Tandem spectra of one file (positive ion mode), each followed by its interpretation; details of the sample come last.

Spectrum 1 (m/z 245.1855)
+++, 20-100% | 86.0962 [C5H12N+]
++, 5-20% | 81.0333 [C5H5O+],83.0488 [C5H7O+],228.0652,245.1858 [C12H25N2O3+ (precursor)]
+, 0-5% | 132.1015,133.1008 [C10H13+],147.1162,200.0702,202.9855
Best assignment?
Likely H-Leu-Ile-OH, CCC(C)C(NC(=O)C(N)CC(C)C)C(=O)O or a close isomer (C12H24N2O3, [M+H]+). Class: Carboxylic acids and derivatives. Elutes at 2.1 min.
Structure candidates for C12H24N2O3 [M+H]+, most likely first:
  Leucylleucine, CC(C)CC(N)C(=O)NC(CC(C)C)C(=O)O (0.17)
  H-Leu-Ile-OH, CCC(C)C(NC(=O)C(N)CC(C)C)C(=O)O (0.14)
  Isoleucylisoleucine, CCC(C)C(N)C(=O)NC(C(=O)O)C(C)CC (0.06)
  H-Ile-Leu-OH, CCC(C)C(N)C(=O)NC(CC(C)C)C(=O)O (0.04)
  other (0.59)

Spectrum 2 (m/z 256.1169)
+++, 20-100% | 83.0853 [C6H11+],95.0853 [C7H11+],122.0596 [C7H8NO+],126.0912 [C7H12NO+],127.0944,163.0725,177.1019,197.0803 [C10H13O4+ loss of C2H5NO],237.1211,256.1167 [C12H18NO5+ (precursor)]
Which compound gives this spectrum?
Ion formula C12H18NO5+; adduct and structure open. This scan alone may not settle the call. Elutes at 2.1 min.

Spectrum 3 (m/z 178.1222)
+++, 20-100% | 119.0488 [C8H7O+ loss of C3H9N],133.0645 [C9H9O+ loss of C2H7N],149.0593,160.0753,178.1221 [C11H16NO+ (precursor)]
++, 5-20% | 58.0652 [C3H8N+],91.0539 [C7H7+ loss of C4H9NO],132.0804 [C9H10N+ loss of C2H6O],150.0908 [C9H12NO+ loss of C2H4],161.0592
Annotation?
Ion formula C11H16NO+; adduct and structure open. Elutes at 2.1 min.
Structure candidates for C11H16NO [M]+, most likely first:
  (2-formylphenyl)methyl-trimethylazanium, C[N+](C)(C)Cc1ccccc1C=O (0.25)
  trimethyl(phenacyl)azanium, C[N+](C)(C)CC(=O)c1ccccc1 (0.04)
  (3-formylphenyl)methyl-trimethylazanium, C[N+](C)(C)Cc1cccc(C=O)c1 (0.03)
  other (0.68)

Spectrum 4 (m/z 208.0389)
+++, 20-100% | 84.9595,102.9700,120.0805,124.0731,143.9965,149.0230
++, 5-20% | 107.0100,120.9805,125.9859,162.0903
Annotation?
Likely inorganic or metal-containing ion. This scan alone may not settle the call. Elutes at 2.1 min.

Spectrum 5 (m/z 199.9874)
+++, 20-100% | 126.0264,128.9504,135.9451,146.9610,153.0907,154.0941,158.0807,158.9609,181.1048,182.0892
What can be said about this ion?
Probably not a sample metabolite as such: iron adduct ion, FeC5H8N2O3+. This scan alone may not settle the call. Elutes at 2.2 min.

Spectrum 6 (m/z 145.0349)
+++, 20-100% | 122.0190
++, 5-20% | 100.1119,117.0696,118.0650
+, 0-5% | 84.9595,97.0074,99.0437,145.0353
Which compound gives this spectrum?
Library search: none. No formula scored well. Elutes at 2.2 min.

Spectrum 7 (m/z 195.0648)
+++, 20-100% | 81.0697 [C6H9+],109.0645 [C7H9O+ loss of C3H2O3],125.0230 [C6H5O3+ loss of C4H6O],125.0594 [C7H9O2+ loss of C3H2O2],137.0594 [C8H9O2+ loss of C2H2O2],139.0386 [C7H7O3+ loss of C3H4O],142.0495,153.0906,180.1014,181.0854
Annotation?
C10H11O4+; most likely C10H10O4 as [M+H]+. No structure assigned. Elutes at 2.2 min.

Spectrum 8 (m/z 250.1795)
+++, 20-100% | 70.0650 [C4H8N+],96.0441 [C5H6NO+],125.0958 [C8H13O+],250.1794 [C15H24NO2+ (precursor)]
++, 5-20% | 55.0544 [C4H7+],67.0542 [C5H7+],81.0697 [C6H9+],97.1009 [C7H13+],107.0853 [C8H11+],116.1067 [C6H14NO+]
Best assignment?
[M+H]+ of C15H23NO2; best candidate, uncertain: 1-(2,3-dihydro-1H-pyrrol-1-yl)-2-methyldec-8-ene-1,3-dione, CC=CCCCCC(=O)C(C)C(=O)N1C=CCC1. Class: Organooxygen compounds. Elutes at 2.2 min.
Structure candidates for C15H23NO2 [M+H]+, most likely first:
  1-(2,3-dihydro-1H-pyrrol-1-yl)-2-methyldec-8-ene-1,3-dione, CC=CCCCCC(=O)C(C)C(=O)N1C=CCC1 (0.51)
  other (0.49)

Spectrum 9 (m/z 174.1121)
+++, 20-100% | 86.0962 [C5H12N+ loss of C3H4O3],128.1067 [C7H14NO+ loss of CH2O2],132.1016 [C6H14NO2+ loss of C2H2O]
+, 0-5% | 67.0542,87.0995,109.1009
Annotation?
[M+H]+ of C8H15NO3; a weak lead is N-acetyl-l-leucine, CC(=O)NC(CC(C)C)C(=O)O or something close to it. Class: Carboxylic acids and derivatives. Elutes at 2.2 min.
Structure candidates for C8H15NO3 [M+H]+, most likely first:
  N-acetyl-l-leucine, CC(=O)NC(CC(C)C)C(=O)O (0.64)
  N-Acetyl-allo-isoleucine, CCC(C)C(NC(C)=O)C(=O)O (0.06)
  N-acetyl-d-norleucine, CCCCC(NC(C)=O)C(=O)O (0.06)
  other (0.24)

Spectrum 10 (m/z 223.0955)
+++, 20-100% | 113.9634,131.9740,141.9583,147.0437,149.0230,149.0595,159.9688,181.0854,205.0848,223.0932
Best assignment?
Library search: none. No formula scored well. Precursor loses H2O to 205.0848, C2H2O to 181.0854. Elutes at 2.3 min.

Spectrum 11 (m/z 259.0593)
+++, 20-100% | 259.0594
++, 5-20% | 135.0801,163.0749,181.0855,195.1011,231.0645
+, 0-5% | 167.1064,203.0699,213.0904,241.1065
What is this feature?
Ion formula C14H11O5+; adduct and structure open. This scan alone may not settle the call. Elutes at 2.3 min.

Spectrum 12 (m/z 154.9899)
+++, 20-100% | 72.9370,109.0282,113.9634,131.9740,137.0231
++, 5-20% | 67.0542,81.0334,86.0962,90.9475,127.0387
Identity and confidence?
Probably not a sample metabolite as such: iron adduct ion, FeC4H7N2O+. Elutes at 2.3 min.

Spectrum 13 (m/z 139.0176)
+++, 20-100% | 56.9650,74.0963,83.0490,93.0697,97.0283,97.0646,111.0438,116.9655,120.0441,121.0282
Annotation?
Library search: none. No formula scored well. Elutes at 2.3 min.

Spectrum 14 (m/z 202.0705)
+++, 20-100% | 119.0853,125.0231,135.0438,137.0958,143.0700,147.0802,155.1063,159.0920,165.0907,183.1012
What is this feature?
Tentative composition C8H12NO5+. This scan alone may not settle the call. Much of the strong signal is not assigned to this ion. Elutes at 2.3 min.

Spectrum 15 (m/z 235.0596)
+++, 20-100% | 189.0543 [C11H9O3+ loss of CH2O2],193.0492 [C10H9O4+ loss of C2H2O],217.0492 [C12H9O4+ loss of H2O],217.0839
++, 5-20% | 161.0957,175.0749,188.0702,189.0901,191.0700 [C11H11O3+ loss of CO2],235.0592 [C12H11O5+ (precursor)]
Which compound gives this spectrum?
C12H11O5+; most likely C12H10O5 as [M+H]+. No structure assigned. Elutes at 2.3 min.
Structure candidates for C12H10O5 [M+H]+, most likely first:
  Cc1cc(=O)c2c(CC(=O)O)cc(O)cc2o1 (0.12)
  Anhydrobrazilic Acid, COc1ccc2c(=O)c(CC(=O)O)coc2c1 (0.08)
  6-acetyl-5,7-dihydroxy-2-methylchromen-4-one, CC(=O)c1c(O)cc2oc(C)cc(=O)c2c1O (0.04)
  other (0.76)

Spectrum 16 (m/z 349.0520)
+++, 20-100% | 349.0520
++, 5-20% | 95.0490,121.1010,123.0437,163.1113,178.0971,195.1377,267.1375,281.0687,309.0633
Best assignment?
Tentative composition C14H14NaO9+. This ion alone may not settle the call. Elutes at 2.3 min.

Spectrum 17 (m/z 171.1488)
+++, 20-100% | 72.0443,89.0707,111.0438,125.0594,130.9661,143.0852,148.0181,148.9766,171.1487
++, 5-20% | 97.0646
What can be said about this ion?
Ion formula C9H19N2O+; adduct and structure open. This scan alone may not settle the call. Much of the strong signal is not assigned to this ion. Elutes at 2.3 min.

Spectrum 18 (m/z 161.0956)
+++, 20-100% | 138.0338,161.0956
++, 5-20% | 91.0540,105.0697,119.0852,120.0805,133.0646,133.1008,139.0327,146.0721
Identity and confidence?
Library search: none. No formula scored well. Precursor loses CO to 133.1008, C2H4 to 133.0646, C2H2O to 119.0852. Small ions: 133.1008 C10H13+, 120.0805 C8H10N+, 119.0852 C9H11+, 105.0697 C8H9+, 91.0540 C7H7+. Commonly read as 120.0805 (phenylalanine immonium), 91.0540 (benzyl or tropylium), though other structures fit. Elutes at 2.4 min.

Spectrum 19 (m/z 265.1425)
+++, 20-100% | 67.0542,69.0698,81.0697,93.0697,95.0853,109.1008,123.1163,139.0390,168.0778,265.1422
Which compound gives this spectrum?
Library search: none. No formula scored well. Small ions: 139.0390 C7H7O3+, 123.1163 C9H15+, 109.1008 C8H13+, 95.0853 C7H11+, 93.0697 C7H9+, 81.0697 C6H9+, 69.0698 C5H9+, 67.0542 C5H7+. Elutes at 2.4 min.

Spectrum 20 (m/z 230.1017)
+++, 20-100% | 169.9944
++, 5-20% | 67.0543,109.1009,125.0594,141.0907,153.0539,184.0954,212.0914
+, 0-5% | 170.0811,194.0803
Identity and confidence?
Tentative composition C10H16NO5+. Much of the strong signal is not assigned to this ion. Elutes at 2.4 min.

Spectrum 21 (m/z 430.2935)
+++, 20-100% | 170.1164 [C9H16NO2+],214.1068 [C10H16NO4+],412.2823 [C26H38NO3+ loss of H2O]
++, 5-20% | 161.1318 [C12H17+],163.1469 [C12H19+],182.1170 [C10H16NO2+],196.1335 [C11H18NO2+],363.3098,385.0533,413.2879
Identity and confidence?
[M+H]+ of C26H39NO4; best candidate, uncertain: CCC(C)c1c(O)c(C(=O)C2C3C(C)CC(C)CC3C=CC2C2(C)OC2C)c(O)n1C. Elutes at 2.4 min.
Structure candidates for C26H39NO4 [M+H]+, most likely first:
  CCC(C)c1c(O)c(C(=O)C2C3C(C)CC(C)CC3C=CC2C2(C)OC2C)c(O)n1C (0.55)
  CC(C)CC1C(=O)C(=C(O)C2C3C(C)CC(C)CC3C=CC2C2(C)OC2C)C(=O)N1C (0.09)
  CC1=CC2CC(C)CC(C)C2C(C(=O)C2=C(O)C(C(C)C)N(C)C2=O)C1C1(C)OC1C (0.05)
  Trichobotrysin A, CCC(C)C1C(=O)C(=C(O)C2C3C(C)CCCC3C=C(C)C2C2(C)OC2C)C(=O)N1C (0.04)
  other (0.27)

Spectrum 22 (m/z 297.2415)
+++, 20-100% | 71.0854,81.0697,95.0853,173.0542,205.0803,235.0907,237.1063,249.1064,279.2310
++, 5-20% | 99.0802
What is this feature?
Ion formula C18H33O3+; adduct and structure open. Much of the strong signal is not assigned to this ion. Elutes at 2.4 min.

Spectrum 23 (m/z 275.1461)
+++, 20-100% | 151.0724,163.0723 [C6H7N6+],165.0880 [C6H9N6+],195.0985 [C7H11N6O+ loss of C2H8O3],257.0803
++, 5-20% | 177.0884 [C7H9N6+ loss of C2H10O4],181.0825 [C6H9N6O+ loss of C3H10O3],213.1089 [C7H13N6O2+ loss of C2H6O2],225.1092 [C8H13N6O2+ loss of CH6O2],229.0853
Which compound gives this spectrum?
Tentative composition C9H19N6O4+. Elutes at 2.4 min.
Structure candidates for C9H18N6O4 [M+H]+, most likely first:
  COCN(CO)c1nc(N)nc(N(CO)COC)n1 (in silico) (0.09)
  COCN(COC)c1nc(N)nc(N(CO)CO)n1 (0.07)
  COCNc1nc(NCOC)nc(N(CO)CO)n1 (0.04)
  other (0.80)

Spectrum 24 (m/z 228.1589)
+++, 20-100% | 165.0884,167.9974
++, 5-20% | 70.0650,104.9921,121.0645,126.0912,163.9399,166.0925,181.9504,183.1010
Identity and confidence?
Tentative composition C12H22NO3+. This scan alone may not settle the call. Much of the strong signal is not assigned to this ion. Elutes at 2.4 min.

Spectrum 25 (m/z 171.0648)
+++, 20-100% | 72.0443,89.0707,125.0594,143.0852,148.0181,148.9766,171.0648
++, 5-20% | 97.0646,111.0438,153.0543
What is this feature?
C8H11O4+; most likely C8H10O4 as [M+H]+. No structure assigned. Elutes at 2.4 min.

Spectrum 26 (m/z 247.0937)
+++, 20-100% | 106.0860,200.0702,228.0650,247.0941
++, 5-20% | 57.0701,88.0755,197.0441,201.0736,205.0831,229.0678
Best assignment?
Tentative composition C12H16NaO4+. This scan alone may not settle the call. Much of the strong signal is not assigned to this ion. Elutes at 2.4 min.

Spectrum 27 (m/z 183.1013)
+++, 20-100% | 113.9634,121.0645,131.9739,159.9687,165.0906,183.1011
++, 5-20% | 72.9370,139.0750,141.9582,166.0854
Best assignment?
Ion formula C10H15O3+; adduct and structure open. Elutes at 2.4 min.

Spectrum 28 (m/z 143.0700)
+++, 20-100% | 55.0545 [C4H7+ loss of C3H4O3],69.0698 [C5H9+ loss of C2H2O3],83.0489 [C5H7O+ loss of C2H4O2],84.9594,97.0283 [C5H5O2+ loss of C2H6O],97.0646 [C6H9O+ loss of CH2O2],120.0233,125.0230,125.0594 [C7H9O2+ loss of H2O]
++, 5-20% | 81.0696 [C6H9+ loss of CH2O3]
Identity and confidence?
Ion formula C7H11O3+; adduct and structure open. Elutes at 2.4 min.

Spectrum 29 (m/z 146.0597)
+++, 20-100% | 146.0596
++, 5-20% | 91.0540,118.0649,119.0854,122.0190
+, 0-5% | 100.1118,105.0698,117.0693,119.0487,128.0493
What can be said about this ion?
Tentative composition C9H8NO+. Elutes at 2.4 min.

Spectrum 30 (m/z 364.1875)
+++, 20-100% | 120.0572 [C5H11ClN+]
++, 5-20% | 123.1165 [C9H15+],364.1876 [C17H31ClNO5+ (precursor)]
+, 0-5% | 81.0697 [C6H9+],145.0491,146.0726
What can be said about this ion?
C17H31ClNO5+; most likely C17H30ClNO5 as [M+H]+. No structure assigned. Elutes at 2.4 min.
Structure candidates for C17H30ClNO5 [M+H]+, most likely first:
  CC1(C)CC(OC(=O)CCC(=O)OCCO)CC(C)(C)N1CCCl (in silico) (0.18)
  other (0.82)

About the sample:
Sample origin: Alternaria
Acquired on: Q Exactive
Study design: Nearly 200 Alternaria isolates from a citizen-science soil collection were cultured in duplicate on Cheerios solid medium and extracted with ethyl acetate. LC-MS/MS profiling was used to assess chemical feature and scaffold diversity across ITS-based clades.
Extract: ethyl acetate
Material: fungal culture extract
Time: 3 weeks
Method: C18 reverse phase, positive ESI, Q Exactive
Study: Chemical and Genetic Fungal Diversity
Repository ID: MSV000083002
